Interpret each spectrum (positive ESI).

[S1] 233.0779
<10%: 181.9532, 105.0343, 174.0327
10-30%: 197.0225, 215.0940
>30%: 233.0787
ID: Best ion formula, uncertain: C11H14NaO4+. This ion alone may not settle the call. Retention 0.8 min.

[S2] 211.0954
<10%: 149.0319, 193.1521, 133.0929, 167.0644, 211.0934, 174.0568, 195.1156
10-30%: 105.0324 [C7H5O+ benzoyl], 150.0421
>30%: 149.0608 [C9H9O2+ (piece *CCOC(=O)c1ccccc1)]
ID: [M+H]+ of C11H14O4, probably 2-(2-Hydroxyethoxy)ethyl benzoate, O=C(OCCOCCO)c1ccccc1. This scan alone may not settle the call. (p = 0.74). Retention 0.8 min.
Structure candidates for C11H14O4 [M+H]+, most likely first: 2-(2-Hydroxyethoxy)ethyl benzoate, O=C(OCCOCCO)c1ccccc1, p=0.74 | none of these, p=0.26

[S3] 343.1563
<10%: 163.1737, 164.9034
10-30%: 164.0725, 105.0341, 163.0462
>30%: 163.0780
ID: Best ion formula, uncertain: C20H23O5+. This scan alone may not settle the call. Much of the strong signal is not assigned to this ion. Retention 1.5 min.

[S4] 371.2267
<10%: 327.0645, 255.1697, 245.0717, 305.1579 [C14H25O7+ (loss of C2H10O2)], 283.1268, 283.1793, 221.1218, 327.9554, 179.1908
10-30%: 268.1021, 327.1940, 90.0619, 165.1104 [C7H17O4+], 261.0581, 369.2245, 367.1906, 249.0632
>30%: 371.2275, 177.1120 [C8H17O4+ (loss of C8H18O5)], 89.0588 [C4H9O2+], 133.0873 [C6H13O3+]
ID: Composition C16H35O9+; not identified further. This scan alone may not settle the call. (p = 0.94). Retention 2.4 min.

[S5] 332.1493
<10%: 153.1336
10-30%: 150.0652, 301.2102, 163.0735, 316.0769, 315.1291, 313.0568
>30%: 149.0598 [C9H9O2+ (loss of C9H13NO3)]
ID: Best ion formula, uncertain: C18H22NO5+. This scan alone may not settle the call. (p = 0.84). Retention 2.5 min.
Structure candidates for C18H18O5 [M+NH4]+, most likely first: Diethylene glycol dibenzoate, O=C(OCCOCCOC(=O)c1ccccc1)c1ccccc1, p=0.29 | none of these, p=0.71

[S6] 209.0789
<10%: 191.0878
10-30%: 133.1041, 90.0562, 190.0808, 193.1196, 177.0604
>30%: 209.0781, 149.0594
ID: Losses from the precursor: C2H4O2 to 149.0594. Small ions: 90.0562 C3H8NO2+. Retention 2.4 min.

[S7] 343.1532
<10%: 177.0163, 118.0892, 105.0159, 341.0976, 111.0560, 160.1057, 172.0660, 298.9950, 332.0725, 159.0343, 331.2232, 165.0842
10-30%: 164.0780, 105.0361
>30%: 163.0768 [C10H11O2+ (piece *CC(C)OC(=O)c1ccccc1)]
ID: [M+H]+ of C20H22O5, probably Di(propylene glycol) dibenzoate, CC(COCC(C)OC(=O)c1ccccc1)OC(=O)c1ccccc1. This scan alone may not settle the call. (p = 0.74). Retention 0.8 min.
Structure candidates for C20H22O5 [M+H]+, most likely first: Di(propylene glycol) dibenzoate, CC(COCC(C)OC(=O)c1ccccc1)OC(=O)c1ccccc1, p=0.74 | 3-(3-benzoyloxypropoxy)propyl benzoate, O=C(OCCCOCCCOC(=O)c1ccccc1)c1ccccc1, p=0.06 | 2-(2-benzoyloxypropoxy)propyl benzoate, CC(COC(=O)c1ccccc1)OCC(C)OC(=O)c1ccccc1, p=0.05 | none of these, p=0.15

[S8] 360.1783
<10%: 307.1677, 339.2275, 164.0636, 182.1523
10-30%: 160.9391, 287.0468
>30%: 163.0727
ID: Composition C20H26NO5+; not identified further. This scan alone may not settle the call. Much of the strong signal is not assigned to this ion. Retention 0.9 min.

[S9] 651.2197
<10%: 339.1173, 337.7065, 336.7403, 439.0996, 451.0250, 337.1522 [C14H25O9+], 338.0523, 399.0511, 317.1230, 609.3461, 407.1230, 339.0058, 348.9389, 338.3768
10-30%: 338.1024, 337.0211 [C14H9O10+]
>30%: 337.1054
ID: Best ion formula, uncertain: C36H36NaO10+. (p = 0.83). Retention 1.6 min.

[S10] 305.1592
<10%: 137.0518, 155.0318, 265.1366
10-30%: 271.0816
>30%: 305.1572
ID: Best ion formula, uncertain: C12H26NaO7+. This ion alone may not settle the call. Retention 2.0 min.

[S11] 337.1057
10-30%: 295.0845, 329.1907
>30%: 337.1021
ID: Best ion formula, uncertain: C18H18NaO5+. This ion alone may not settle the call. Retention 1.3 min.

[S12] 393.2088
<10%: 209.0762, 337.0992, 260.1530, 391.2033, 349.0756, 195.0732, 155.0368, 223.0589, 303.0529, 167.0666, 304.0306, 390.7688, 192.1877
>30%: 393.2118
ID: Composition C16H34NaO9+; not identified further. This ion alone may not settle the call. Retention 2.4 min.

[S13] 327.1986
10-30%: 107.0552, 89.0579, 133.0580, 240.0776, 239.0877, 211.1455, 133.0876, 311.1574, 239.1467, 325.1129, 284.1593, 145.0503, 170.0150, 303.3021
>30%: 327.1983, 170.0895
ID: Best ion formula, uncertain: C14H31O8+. This scan alone may not settle the call. Much of the strong signal is not assigned to this ion. Retention 2.2 min.

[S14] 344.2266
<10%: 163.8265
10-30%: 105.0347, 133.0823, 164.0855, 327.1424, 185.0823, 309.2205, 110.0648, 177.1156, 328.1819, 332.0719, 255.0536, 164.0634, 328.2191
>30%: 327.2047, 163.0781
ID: Composition C14H34NO8+; not identified further. This scan alone may not settle the call. Retention 2.3 min.

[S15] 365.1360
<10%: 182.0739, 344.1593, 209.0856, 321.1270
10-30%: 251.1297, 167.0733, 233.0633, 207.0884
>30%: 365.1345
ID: Composition C20H22NaO5+; not identified further. This ion alone may not settle the call. Retention 2.0 min.

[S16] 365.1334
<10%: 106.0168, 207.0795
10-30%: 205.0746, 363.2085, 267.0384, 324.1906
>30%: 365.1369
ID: Best ion formula, uncertain: C20H22NaO5+. This scan alone may not settle the call. Retention 1.4 min.

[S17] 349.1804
<10%: 85.0441, 118.0871, 151.0233 [C4H7O6+ (loss of C10H23NaO2)], 185.1140 [C8H18NaO3+ (loss of C6H12O5)], 170.0627, 228.0724, 155.0529, 187.0879, 185.0295 [C4H9O8+ (loss of C10H21Na)], 154.0686
10-30%: 186.0887
>30%: 349.1807 [precursor], 185.0805
ID: Best ion formula, uncertain: C14H30NaO8+. This ion alone may not settle the call. (p = 0.87). Retention 2.3 min.

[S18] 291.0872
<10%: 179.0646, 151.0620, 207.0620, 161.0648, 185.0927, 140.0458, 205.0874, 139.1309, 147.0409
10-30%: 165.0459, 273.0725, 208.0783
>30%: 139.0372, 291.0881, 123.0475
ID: Composition C15H15O6+; not identified further. This scan alone may not settle the call. Much of the strong signal is not assigned to this ion. Retention 2.0 min.

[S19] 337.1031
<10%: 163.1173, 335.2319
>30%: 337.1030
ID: Best ion formula, uncertain: C18H18NaO5+. This ion alone may not settle the call. Retention 2.4 min.

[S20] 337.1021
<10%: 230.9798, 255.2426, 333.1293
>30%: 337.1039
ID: Composition C18H18NaO5+; not identified further. This ion alone may not settle the call. Retention 1.3 min.

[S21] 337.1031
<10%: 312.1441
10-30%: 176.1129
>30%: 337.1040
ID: Best ion formula, uncertain: C18H18NaO5+. This scan alone may not settle the call. Retention 1.1 min.

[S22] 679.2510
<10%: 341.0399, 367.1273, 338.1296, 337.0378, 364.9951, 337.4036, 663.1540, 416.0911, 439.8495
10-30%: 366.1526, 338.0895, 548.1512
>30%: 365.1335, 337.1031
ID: Best ion formula, uncertain: C35H35N8O5S+. This scan alone may not settle the call. (p = 0.52). Retention 1.9 min.
Structure candidates for C35H34N8O5S [M+H]+, most likely first: [C-]#[N+]C(=Cc1cc2c(s1)-c1ccc(N(C)CCOC(=O)NCc3ccc(COc4nc(N)nc5nc[nH]c45)cc3)cc1C2(C)C)C(=O)OC, p=0.16 | COC(=O)C(C#N)=Cc1cc2c(s1)-c1ccc(N(C)CCOC(=O)NCc3ccc(COc4nc(N)nc5nc[nH]c45)cc3)cc1C2(C)C, p=0.05 | none of these, p=0.79

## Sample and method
Organism or sample type: Homo sapiens
Instrument: maXis
Sample: method: reverse phase C18, positive ESI, maXis II; material: skin swab; extract: 80% methanol; treatment: decomposition of donor body outdoors; clinical group: deceased
Study: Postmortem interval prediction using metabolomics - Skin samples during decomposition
